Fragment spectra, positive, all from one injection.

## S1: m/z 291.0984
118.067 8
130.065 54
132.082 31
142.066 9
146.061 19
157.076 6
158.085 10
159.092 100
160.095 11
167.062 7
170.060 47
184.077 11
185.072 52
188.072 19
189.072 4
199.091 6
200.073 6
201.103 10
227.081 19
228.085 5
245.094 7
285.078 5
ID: Tentatively Malonyltryptophan, O=C(O)CC(=O)NC(Cc1c[nH]c2ccccc12)C(=O)O (C14H14N2O5, [M+H]+). Class: Carboxylic acids and derivatives. RT = 3.1 min.
Peaks:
130.065: C9H8N+
142.066: C10H8N+
146.061: C9H8NO+
157.076: C10H9N2+
158.085: C10H10N2+•
159.092: C10H11N2+
167.062: C11H7N2+
170.060: C11H8NO+
184.077: C12H10NO+
185.072: C11H9N2O+
188.072: C11H10NO2+
201.103: C12H13N2O+ (C2H2O4 lost)
227.081: C10H13NO5+•
245.094: C13H13N2O3+ (CH2O2 lost)
Possible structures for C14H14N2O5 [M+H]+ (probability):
Malonyltryptophan, O=C(O)CC(=O)NC(Cc1c[nH]c2ccccc12)C(=O)O 0.66
other 0.34

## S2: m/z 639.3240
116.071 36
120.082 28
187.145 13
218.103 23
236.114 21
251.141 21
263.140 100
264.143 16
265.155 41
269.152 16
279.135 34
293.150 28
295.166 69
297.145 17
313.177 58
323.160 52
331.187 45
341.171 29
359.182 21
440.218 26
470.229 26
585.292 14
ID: Ion formula probably C30H47N4O11+. RT = 3.3 min.
Peaks:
116.071: C5H10NO2+
120.082: C8H10N+
187.145: C9H19N2O2+
218.103: C9H16NO5+
236.114: C9H18NO6+
251.141: C13H19N2O3+
263.140: C14H19N2O3+
265.155: C14H21N2O3+
269.152: C13H21N2O4+
279.135: C14H19N2O4+
293.150: C15H21N2O4+
295.166: C15H23N2O4+
297.145: C14H21N2O5+
313.177: C15H25N2O5+
331.187: C15H27N2O6+
341.171: C16H25N2O6+
359.182: C16H27N2O7+
440.218: C21H32N2O8+•
470.229: C22H34N2O9+•
Possible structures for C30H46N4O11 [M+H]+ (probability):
CC(C)CC(NC(=O)C(NCC(=O)C(O)C(O)C(O)CO)C(C)O)C(=O)NC(Cc1ccccc1)C(=O)N1CCCC1C(=O)O (in silico) 0.14
other 0.86

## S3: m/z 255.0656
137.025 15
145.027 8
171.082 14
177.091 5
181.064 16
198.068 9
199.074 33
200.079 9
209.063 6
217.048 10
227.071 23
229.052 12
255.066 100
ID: Likely formula C15H10O4 ([M+H]+, ion C15H11O4+). RT = 3.4 min

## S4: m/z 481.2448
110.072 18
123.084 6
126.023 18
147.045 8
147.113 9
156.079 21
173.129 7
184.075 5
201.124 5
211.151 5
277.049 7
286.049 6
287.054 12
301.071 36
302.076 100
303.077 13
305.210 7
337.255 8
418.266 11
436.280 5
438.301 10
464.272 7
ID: Composition C25H37O9+; not identified further. A better scan would help confirm this. Much of the strong signal is not assigned to this ion. RT = 3.7 min

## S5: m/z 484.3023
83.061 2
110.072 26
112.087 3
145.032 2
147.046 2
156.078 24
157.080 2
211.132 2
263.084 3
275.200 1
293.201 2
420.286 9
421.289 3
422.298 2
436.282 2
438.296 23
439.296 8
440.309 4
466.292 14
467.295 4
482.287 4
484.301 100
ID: Ion formula probably C24H42N3O7+. A better scan would help confirm this. RT = 3.8 min.
Peaks:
83.061: C4H7N2+
110.072: C5H8N3+
112.087: C5H10N3+
156.078: C6H10N3O2+
263.084: C16H11N2O2+
420.286: C23H38N3O4+ (CH2O2 + H2O lost)
436.282: C23H38N3O5+ (CH4O2 lost)
438.296: C23H40N3O5+ (CH2O2 lost)
466.292: C24H40N3O6+ (H2O lost)
484.301: C24H42N3O7+ precursor

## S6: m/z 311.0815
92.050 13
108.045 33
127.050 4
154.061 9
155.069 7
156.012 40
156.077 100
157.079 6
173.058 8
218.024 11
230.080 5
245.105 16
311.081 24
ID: [M+H]+ of C12H14N4O4S, probably Sulfadimethoxine, COc1cc(NS(=O)(=O)c2ccc(N)cc2)nc(OC)n1. Class: Benzene and substituted derivatives. RT = 3.8 min.
Peaks:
92.050: C6H6N+ from *c1ccc(N)cc1
108.045: C6H6NO+
127.050: C5H7N2O2+
154.061: C6H8N3O2+ from *Nc1cc(OC)nc(OC)n1
156.012: C6H6NO2S+ from *S(=O)(=O)c1ccc(N)cc1
156.077: C6H10N3O2+ from *Nc1cc(OC)nc(OC)n1
218.024: C6H8N3O4S+ from *S(=O)(=O)Nc1cc(OC)nc(OC)n1
245.105: C12H13N4O2+ (H2O2S lost)
311.081: C12H15N4O4S+ precursor
Possible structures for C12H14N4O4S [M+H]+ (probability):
Sulfadimethoxine, COc1cc(NS(=O)(=O)c2ccc(N)cc2)nc(OC)n1 0.79
sulphamoprine, COc1cc(OC)nc(NS(=O)(=O)c2ccc(N)cc2)n1 0.09
Sulfadoxine, COc1ncnc(NS(=O)(=O)c2ccc(N)cc2)c1OC 0.05
other 0.07

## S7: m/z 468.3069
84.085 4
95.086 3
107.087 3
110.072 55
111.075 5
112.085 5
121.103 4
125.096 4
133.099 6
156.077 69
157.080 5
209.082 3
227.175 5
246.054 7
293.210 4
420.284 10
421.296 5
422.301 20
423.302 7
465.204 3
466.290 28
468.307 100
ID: Ion formula probably C24H42N3O6+. RT = 3.9 min.
Peaks:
95.086: C7H11+
107.087: C8H11+
110.072: C5H8N3+
133.099: C5H13N2O2+
156.077: C6H10N3O2+
209.082: C11H13O4+
227.175: C12H23N2O2+
246.054: C13H10O5+•
293.210: C13H29N2O5+
468.307: C24H42N3O6+ precursor

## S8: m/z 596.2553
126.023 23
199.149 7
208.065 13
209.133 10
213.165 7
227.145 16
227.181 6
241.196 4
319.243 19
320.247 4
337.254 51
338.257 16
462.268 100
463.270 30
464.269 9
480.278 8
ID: Tentatively 3-Sulfocholyltaurine, CC(CCC(=O)NCCS(=O)(=O)O)C1CCC2C3C(O)CC4CC(OS(=O)(=O)O)CCC4(C)C3CC(O)C12C or a related isomer (C26H45NO10S2, [M+H]+). Class: Steroids and steroid derivatives. RT = 3.9 min.
Peaks:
126.023: C2H8NO3S+
199.149: C15H19+
208.065: C7H14NO4S+
209.133: C16H17+
213.165: C16H21+
227.145: C16H19O+
227.181: C17H23+
241.196: C18H25+
319.243: C24H31+
337.254: C24H33O+
Possible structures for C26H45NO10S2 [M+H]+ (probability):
3-Sulfocholyltaurine, CC(CCC(=O)NCCS(=O)(=O)O)C1CCC2C3C(O)CC4CC(OS(=O)(=O)O)CCC4(C)C3CC(O)C12C 0.40
CC(CCC(=O)NCCS(=O)(=O)O)C1CCC2C3C(OS(=O)(=O)O)CC4CC(O)CCC4(C)C3CC(O)C12C 0.13
CC(CCC(=O)NCCS(=O)(=O)O)C1CCC2C3C(OS(=O)(=O)O)C(O)C4CC(O)CCC4(C)C3CCC12C 0.06
other 0.41

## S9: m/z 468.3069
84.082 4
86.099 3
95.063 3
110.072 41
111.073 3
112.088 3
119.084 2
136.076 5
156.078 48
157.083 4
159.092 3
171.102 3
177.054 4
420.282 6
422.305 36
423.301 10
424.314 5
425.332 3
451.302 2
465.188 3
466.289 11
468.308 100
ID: Likely formula C24H41N3O6 ([M+H]+, ion C24H42N3O6+). A better scan would help confirm this. RT = 4.0 min.
Peaks:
110.072: C5H8N3+
112.088: C5H10N3+
136.076: C8H10NO+
156.078: C6H10N3O2+
159.092: C10H11N2+
171.102: C9H15O3+
422.305: C23H40N3O4+ (CH2O2 lost)
468.308: C24H42N3O6+ precursor

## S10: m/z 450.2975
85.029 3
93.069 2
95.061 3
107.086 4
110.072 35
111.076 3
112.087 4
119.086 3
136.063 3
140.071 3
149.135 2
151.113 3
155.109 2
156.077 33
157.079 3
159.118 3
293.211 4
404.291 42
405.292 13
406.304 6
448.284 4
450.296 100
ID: Likely formula C24H39N3O5 ([M+H]+, ion C24H40N3O5+). Class: Carboxylic acids and derivatives. RT = 4.2 min.
Peaks:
85.029: C4H5O2+
95.061: C5H7N2+
107.086: C8H11+
110.072: C5H8N3+
112.087: C5H10N3+
119.086: C9H11+
140.071: C7H10NO2+
151.113: C10H15O+
156.077: C6H10N3O2+
159.118: C12H15+
404.291: C23H38N3O3+ (CH2O2 lost)
450.296: C24H40N3O5+ precursor

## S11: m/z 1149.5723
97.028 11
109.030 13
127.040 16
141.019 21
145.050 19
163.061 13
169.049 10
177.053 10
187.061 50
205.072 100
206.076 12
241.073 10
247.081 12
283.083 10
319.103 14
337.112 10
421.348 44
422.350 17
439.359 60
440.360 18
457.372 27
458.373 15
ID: Tentatively CC(=O)OC1C(OC2OC(C)C(O)C(O)C2O)C(C)(C)CC2C3=CCC4C5(C)CCC(OC6OC(C(=O)O)C(O)C(OC7OC(CO)C(O)C7O)C6OC6OC(CO)C(O)C(O)C6O)C(C)(C)C5CCC4(C)C3(C)CC(O)C21CO or a related isomer (C55H88O25, [M+H]+). RT = 4.3 min.
Peaks:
97.028: C5H5O2+
127.040: C6H7O3+
141.019: C6H5O4+
145.050: C6H9O4+
163.061: C6H11O5+
187.061: C8H11O5+
205.072: C8H13O6+
241.073: C11H13O6+
283.083: C13H15O7+
319.103: C13H19O9+
421.348: C30H45O+
439.359: C30H47O2+
457.372: C30H49O3+

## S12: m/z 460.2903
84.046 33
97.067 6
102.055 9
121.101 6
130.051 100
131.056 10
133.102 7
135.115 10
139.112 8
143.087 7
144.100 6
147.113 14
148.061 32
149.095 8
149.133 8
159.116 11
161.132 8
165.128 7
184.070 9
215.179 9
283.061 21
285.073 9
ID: Ion formula probably C23H42NO8+. RT = 4.3 min.
Peaks:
102.055: C4H8NO2+
121.101: C9H13+
130.051: C5H8NO3+
133.102: C10H13+
139.112: C9H15O+
143.087: C11H11+
148.061: C5H10NO4+
149.133: C11H17+
165.128: C11H17O+

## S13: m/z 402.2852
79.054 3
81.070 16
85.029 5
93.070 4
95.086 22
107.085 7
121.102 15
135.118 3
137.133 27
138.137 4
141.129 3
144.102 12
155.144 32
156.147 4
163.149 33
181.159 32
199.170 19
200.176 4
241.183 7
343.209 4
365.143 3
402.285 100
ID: Likely formula C21H39NO6 ([M+H]+, ion C21H40NO6+). RT = 4.5 min.
Peaks:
79.054: C6H7+
81.070: C6H9+
85.029: C4H5O2+
93.070: C7H9+
95.086: C7H11+
121.102: C9H13+
135.118: C10H15+
137.133: C10H17+
141.129: C9H17O+
144.102: C7H14NO2+
155.144: C10H19O+
163.149: C12H19+
181.159: C12H21O+
199.170: C12H23O2+
402.285: C21H40NO6+ precursor

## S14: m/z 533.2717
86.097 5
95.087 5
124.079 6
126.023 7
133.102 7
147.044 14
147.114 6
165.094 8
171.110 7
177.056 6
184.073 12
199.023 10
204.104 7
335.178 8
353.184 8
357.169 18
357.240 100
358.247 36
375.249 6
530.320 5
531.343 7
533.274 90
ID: Ion formula probably C27H42NaO9+. RT = 4.6 min.
Peaks:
95.087: C7H11+
133.102: C10H13+
147.044: C9H7O2+
177.056: C10H9O3+
184.073: C9H12O4+•
199.023: C6H8NaO6+
357.169: C19H26NaO5+
357.240: C21H34NaO3+
533.274: C27H42NaO9+ precursor

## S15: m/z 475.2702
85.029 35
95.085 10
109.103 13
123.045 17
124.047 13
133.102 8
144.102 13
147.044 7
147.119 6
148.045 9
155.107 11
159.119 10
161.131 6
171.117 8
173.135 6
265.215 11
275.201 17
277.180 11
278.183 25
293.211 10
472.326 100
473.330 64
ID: Ion formula probably C27H39O7+. Much of the strong signal is not assigned to this ion. RT = 4.6 min

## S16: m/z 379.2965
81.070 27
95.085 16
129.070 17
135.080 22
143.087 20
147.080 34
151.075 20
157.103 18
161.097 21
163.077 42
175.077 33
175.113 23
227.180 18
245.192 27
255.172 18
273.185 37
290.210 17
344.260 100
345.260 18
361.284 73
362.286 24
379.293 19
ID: Ion formula probably C22H39N2O3+. RT = 4.8 min.
Peaks:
81.070: C6H9+
129.070: C10H9+
143.087: C11H11+
147.080: C10H11O+
151.075: C9H11O2+
157.103: C12H13+
161.097: C11H13O+
163.077: C10H11O2+
175.077: C11H11O2+
175.113: C12H15O+
245.192: C17H25O+
255.172: C13H23N2O3+
344.260: C22H34NO2+ (H2O + NH3 lost)
379.293: C22H39N2O3+ precursor

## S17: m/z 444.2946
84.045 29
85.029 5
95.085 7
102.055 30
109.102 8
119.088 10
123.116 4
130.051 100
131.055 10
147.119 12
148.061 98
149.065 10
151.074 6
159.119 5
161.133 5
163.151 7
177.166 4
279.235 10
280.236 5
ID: Tentatively 2-(17-carboxyheptadecanoylamino)pentanedioic acid, O=C(O)CCCCCCCCCCCCCCCCC(=O)NC(CCC(=O)O)C(=O)O or a related isomer (C23H41NO7, [M+H]+). Class: Carboxylic acids and derivatives. RT = 4.9 min.
Peaks:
84.045: C4H6NO+
85.029: C4H5O2+
95.085: C7H11+
102.055: C4H8NO2+
109.102: C8H13+
123.116: C9H15+
130.051: C5H8NO3+
148.061: C5H10NO4+
161.133: C12H17+
279.235: C18H31O2+
Possible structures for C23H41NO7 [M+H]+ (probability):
2-(17-carboxyheptadecanoylamino)pentanedioic acid, O=C(O)CCCCCCCCCCCCCCCCC(=O)NC(CCC(=O)O)C(=O)O 0.17
O=C(O)CCC(NC(=O)CCCCCCCC1OC1CCCCCCCCO)C(=O)O (in silico) 0.05
CCCCCCC(O)CC1OC1CCCCCCCC(=O)NC(CCC(=O)O)C(=O)O (in silico) 0.04
other 0.74

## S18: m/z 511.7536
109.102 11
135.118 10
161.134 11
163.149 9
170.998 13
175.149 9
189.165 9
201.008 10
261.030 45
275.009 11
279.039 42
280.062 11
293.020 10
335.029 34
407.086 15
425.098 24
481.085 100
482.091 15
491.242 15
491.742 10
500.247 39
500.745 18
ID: By mass alone: 163.149 C12H19+, 161.134 C12H17+, 135.118 C10H15+, 109.102 C8H13+. RT = 5.3 min

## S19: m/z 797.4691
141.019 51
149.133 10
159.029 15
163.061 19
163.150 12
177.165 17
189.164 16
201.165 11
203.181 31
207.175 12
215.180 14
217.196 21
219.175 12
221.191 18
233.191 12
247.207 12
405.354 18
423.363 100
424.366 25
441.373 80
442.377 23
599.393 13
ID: Tentatively Soyasaponin III, CC1(C)CC(O)C2(C)CCC3(C)C(=CCC4C5(C)CCC(OC6OC(C(=O)O)C(O)C(O)C6OC6OC(CO)C(O)C(O)C6O)C(C)(CO)C5CCC43C)C2C1 or a related isomer (C42H68O14, [M+H]+). Class: Prenol lipids. RT = 5.4 min.
Peaks:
141.019: C6H5O4+
149.133: C11H17+
159.029: C6H7O5+
163.061: C6H11O5+
163.150: C12H19+
177.165: C13H21+
189.164: C14H21+
201.165: C15H21+
203.181: C15H23+
207.175: C14H23O+
215.180: C16H23+
217.196: C16H25+
219.175: C15H23O+
221.191: C15H25O+
233.191: C16H25O+
247.207: C17H27O+
405.354: C30H45+
423.363: C30H47O+
441.373: C30H49O2+
Possible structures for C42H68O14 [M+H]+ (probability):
Soyasaponin III, CC1(C)CC(O)C2(C)CCC3(C)C(=CCC4C5(C)CCC(OC6OC(C(=O)O)C(O)C(O)C6OC6OC(CO)C(O)C(O)C6O)C(C)(CO)C5CCC43C)C2C1 0.68
CC1(C)CC2C3=CCC4C5(C)CCC(OC6OC(C(=O)O)C(O)C(O)C6OC6OC(CO)C(O)C(O)C6O)C(C)(CO)C5CCC4(C)C3(C)CCC2(C)CC1O 0.07
other 0.25

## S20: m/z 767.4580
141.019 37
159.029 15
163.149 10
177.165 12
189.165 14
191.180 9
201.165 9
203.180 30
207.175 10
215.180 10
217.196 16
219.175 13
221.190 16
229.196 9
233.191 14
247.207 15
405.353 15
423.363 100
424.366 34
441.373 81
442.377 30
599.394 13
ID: [M+H]+ of C41H66O13; probably Soyasaponin IV, CC1(C)CC(O)C2(C)CCC3(C)C(=CCC4C5(C)CCC(OC6OC(C(=O)O)C(O)C(O)C6OC6OCC(O)C(O)C6O)C(C)(CO)C5CCC43C)C2C1 or a near isomer. RT = 5.5 min.
Peaks:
141.019: C6H5O4+
159.029: C6H7O5+
163.149: C12H19+
177.165: C13H21+
189.165: C14H21+
191.180: C14H23+
201.165: C15H21+
203.180: C15H23+
207.175: C14H23O+
215.180: C16H23+
217.196: C16H25+
219.175: C15H23O+
221.190: C15H25O+
229.196: C17H25+
233.191: C16H25O+
247.207: C17H27O+
405.353: C30H45+
423.363: C30H47O+
441.373: C30H49O2+
599.394: C36H55O7+
Possible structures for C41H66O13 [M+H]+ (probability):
Soyasaponin IV, CC1(C)CC(O)C2(C)CCC3(C)C(=CCC4C5(C)CCC(OC6OC(C(=O)O)C(O)C(O)C6OC6OCC(O)C(O)C6O)C(C)(CO)C5CCC43C)C2C1 0.31
CC1(C)CC(O)C2(C)CCC3(C)C(=CCC4C5(C)CCC(OC6OC(C(=O)O)C(O)C(O)C6OC6OC(CO)C(O)C6O)C(C)(CO)C5CCC43C)C2C1 0.05
other 0.64

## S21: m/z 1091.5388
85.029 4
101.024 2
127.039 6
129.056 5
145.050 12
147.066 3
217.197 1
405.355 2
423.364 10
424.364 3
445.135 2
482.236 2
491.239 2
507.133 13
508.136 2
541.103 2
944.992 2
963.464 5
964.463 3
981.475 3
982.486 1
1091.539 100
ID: [M+Na]+ of C54H84O21; probably Soyasaponin bg, CC1=C(O)C(=O)CC(OC2CC(C)(C)CC3C4=CCC5C6(C)CCC(OC7OC(C(=O)O)C(O)C(O)C7OC7OC(CO)C(O)C(O)C7OC7OC(C)C(O)C(O)C7O)C(C)(CO)C6CCC5(C)C4(C)CCC23C)O1 or a near isomer. RT = 5.6 min.
Peaks:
85.029: C4H5O2+
101.024: C4H5O3+
127.039: C6H7O3+
129.056: C6H9O3+
145.050: C6H9O4+
147.066: C6H11O4+
217.197: C16H25+
405.355: C30H45+
982.486: C49H74O20+•
1091.539: C54H84NaO21+ precursor
Possible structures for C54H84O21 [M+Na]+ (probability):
Soyasaponin bg, CC1=C(O)C(=O)CC(OC2CC(C)(C)CC3C4=CCC5C6(C)CCC(OC7OC(C(=O)O)C(O)C(O)C7OC7OC(CO)C(O)C(O)C7OC7OC(C)C(O)C(O)C7O)C(C)(CO)C6CCC5(C)C4(C)CCC23C)O1 0.48
other 0.52

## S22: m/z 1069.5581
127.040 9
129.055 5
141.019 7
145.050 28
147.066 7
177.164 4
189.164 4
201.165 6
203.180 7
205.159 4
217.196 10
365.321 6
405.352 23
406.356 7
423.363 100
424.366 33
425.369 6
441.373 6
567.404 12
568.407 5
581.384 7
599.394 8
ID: [M+H]+ of C54H84O21; probably Soyasaponin bg, CC1=C(O)C(=O)CC(OC2CC(C)(C)CC3C4=CCC5C6(C)CCC(OC7OC(C(=O)O)C(O)C(O)C7OC7OC(CO)C(O)C(O)C7OC7OC(C)C(O)C(O)C7O)C(C)(CO)C6CCC5(C)C4(C)CCC23C)O1 or a near isomer. RT = 5.6 min.
Peaks:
127.040: C6H7O3+
129.055: C6H9O3+
141.019: C6H5O4+
145.050: C6H9O4+
147.066: C6H11O4+
177.164: C13H21+
189.164: C14H21+
201.165: C15H21+
203.180: C15H23+
205.159: C14H21O+
217.196: C16H25+
365.321: C27H41+
405.352: C30H45+
423.363: C30H47O+
441.373: C30H49O2+
599.394: C36H55O7+
Possible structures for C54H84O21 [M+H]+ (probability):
Soyasaponin bg, CC1=C(O)C(=O)CC(OC2CC(C)(C)CC3C4=CCC5C6(C)CCC(OC7OC(C(=O)O)C(O)C(O)C7OC7OC(CO)C(O)C(O)C7OC7OC(C)C(O)C(O)C7O)C(C)(CO)C6CCC5(C)C4(C)CCC23C)O1 0.72
other 0.28

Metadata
Species: Mus musculus
Acquired on: maXis
Method: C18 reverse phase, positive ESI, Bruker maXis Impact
Treatment: Salmonella infection
Extract: 50% methanol
Health: healthy
Material: feces
Sex: male
Time: day 0
Data set: SEED - Mouse Fecal Samples
